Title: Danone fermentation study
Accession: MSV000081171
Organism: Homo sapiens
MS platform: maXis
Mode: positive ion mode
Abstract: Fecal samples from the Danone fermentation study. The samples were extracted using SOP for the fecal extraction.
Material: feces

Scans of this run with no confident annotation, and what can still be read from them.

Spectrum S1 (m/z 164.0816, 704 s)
91.9532 / 844
105.0326 / 9999 [C7H5O+ loss of CH5N3]
106.0389 / 1428
121.9569 / 844
124.0797 / 746
136.9537 / 584
139.9537 / 1039
142.9794 / 1233
150.9883 / 649
153.9540 / 552
154.9472 / 649
162.0054 / 1104
Assignment: C8H10N3O+; most likely C8H9N3O as [M+H]+. No structure assigned. This scan alone may not settle the call. (p = 0.91).
Structure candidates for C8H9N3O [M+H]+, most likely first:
- N-(diaminomethylidene)benzamide, NC(N)=NC(=O)c1ccccc1: 0.44
- other: 0.56

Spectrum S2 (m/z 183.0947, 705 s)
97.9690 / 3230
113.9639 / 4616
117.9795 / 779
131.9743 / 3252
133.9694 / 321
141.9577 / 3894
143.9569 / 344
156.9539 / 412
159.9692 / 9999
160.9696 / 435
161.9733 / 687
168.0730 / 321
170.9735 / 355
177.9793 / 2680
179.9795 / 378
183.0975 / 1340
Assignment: Likely inorganic or metal-containing ion. (p = 0.80)

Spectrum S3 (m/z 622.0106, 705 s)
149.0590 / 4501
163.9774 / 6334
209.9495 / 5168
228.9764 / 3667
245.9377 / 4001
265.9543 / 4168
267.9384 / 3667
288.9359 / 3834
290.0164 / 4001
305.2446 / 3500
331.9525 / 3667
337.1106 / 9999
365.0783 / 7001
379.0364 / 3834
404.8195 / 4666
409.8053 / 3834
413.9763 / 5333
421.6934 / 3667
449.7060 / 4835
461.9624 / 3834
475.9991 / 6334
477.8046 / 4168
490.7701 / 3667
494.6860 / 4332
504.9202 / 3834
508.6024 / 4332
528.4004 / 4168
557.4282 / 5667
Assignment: Likely inorganic or metal-containing ion. (p = 0.65)

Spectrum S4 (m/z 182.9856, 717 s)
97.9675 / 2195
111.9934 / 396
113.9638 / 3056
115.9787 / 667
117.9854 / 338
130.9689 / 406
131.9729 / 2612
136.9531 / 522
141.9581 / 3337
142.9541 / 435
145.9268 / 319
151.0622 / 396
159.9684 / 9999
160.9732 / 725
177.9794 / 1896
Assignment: Likely inorganic or metal-containing ion. (p = 0.80)

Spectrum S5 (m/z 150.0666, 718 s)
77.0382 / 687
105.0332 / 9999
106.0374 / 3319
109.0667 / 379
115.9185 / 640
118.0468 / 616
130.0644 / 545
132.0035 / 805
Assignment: Ion formula C7H8N3O+; adduct and structure open. This scan alone may not settle the call.

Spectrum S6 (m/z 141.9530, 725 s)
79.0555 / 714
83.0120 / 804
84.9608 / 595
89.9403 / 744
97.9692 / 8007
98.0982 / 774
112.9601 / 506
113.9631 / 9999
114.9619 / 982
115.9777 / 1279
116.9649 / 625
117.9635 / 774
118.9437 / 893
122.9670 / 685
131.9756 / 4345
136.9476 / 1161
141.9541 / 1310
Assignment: Likely inorganic or metal-containing ion. (p = 0.80)

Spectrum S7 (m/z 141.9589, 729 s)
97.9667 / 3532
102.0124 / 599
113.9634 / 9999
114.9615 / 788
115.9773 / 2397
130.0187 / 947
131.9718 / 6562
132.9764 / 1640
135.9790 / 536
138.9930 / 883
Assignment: Likely inorganic or metal-containing ion. (p = 0.80)

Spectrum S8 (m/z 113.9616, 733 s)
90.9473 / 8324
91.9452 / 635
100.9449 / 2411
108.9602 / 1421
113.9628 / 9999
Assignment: Likely inorganic or metal-containing ion. This scan alone may not settle the call. (p = 0.67)

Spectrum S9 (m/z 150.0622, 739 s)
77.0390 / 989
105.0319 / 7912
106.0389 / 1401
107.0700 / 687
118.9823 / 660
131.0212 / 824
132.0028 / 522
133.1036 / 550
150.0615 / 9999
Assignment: No confident formula. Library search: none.

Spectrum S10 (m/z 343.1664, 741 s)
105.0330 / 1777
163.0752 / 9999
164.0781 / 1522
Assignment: Small ions: 105.0330 C7H5O+. Often a marker: 105.0330 (benzoyl); isomers are possible. Formula candidates: C17H28O5P+ (35% of fragment height). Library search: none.

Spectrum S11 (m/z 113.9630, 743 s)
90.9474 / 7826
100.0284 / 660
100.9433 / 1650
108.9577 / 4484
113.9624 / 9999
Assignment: Reads as iron adduct ion (FeC2H4NO+). This scan alone may not settle the call. (p = 0.94)

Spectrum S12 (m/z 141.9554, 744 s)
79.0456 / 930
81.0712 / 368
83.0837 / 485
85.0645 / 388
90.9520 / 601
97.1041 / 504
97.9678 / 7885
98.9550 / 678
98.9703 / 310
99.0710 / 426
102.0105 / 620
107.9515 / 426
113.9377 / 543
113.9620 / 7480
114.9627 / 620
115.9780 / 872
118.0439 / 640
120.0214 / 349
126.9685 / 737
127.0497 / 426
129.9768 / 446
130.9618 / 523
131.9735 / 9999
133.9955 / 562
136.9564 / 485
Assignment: Likely inorganic or metal-containing ion. (p = 0.80)

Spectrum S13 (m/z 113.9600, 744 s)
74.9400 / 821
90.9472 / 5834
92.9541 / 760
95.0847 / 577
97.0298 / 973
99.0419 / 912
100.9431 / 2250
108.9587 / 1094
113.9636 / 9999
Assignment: Likely inorganic or metal-containing ion. (p = 0.80)

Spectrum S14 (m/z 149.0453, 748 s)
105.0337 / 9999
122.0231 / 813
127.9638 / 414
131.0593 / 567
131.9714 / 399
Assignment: Best ion formula, uncertain: C6H5N4O+. This scan alone may not settle the call.

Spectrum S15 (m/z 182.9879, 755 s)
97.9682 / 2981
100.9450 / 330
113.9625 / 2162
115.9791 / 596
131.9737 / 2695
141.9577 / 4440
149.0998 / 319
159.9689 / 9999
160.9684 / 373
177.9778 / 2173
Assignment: Likely inorganic or metal-containing ion. (p = 0.80)
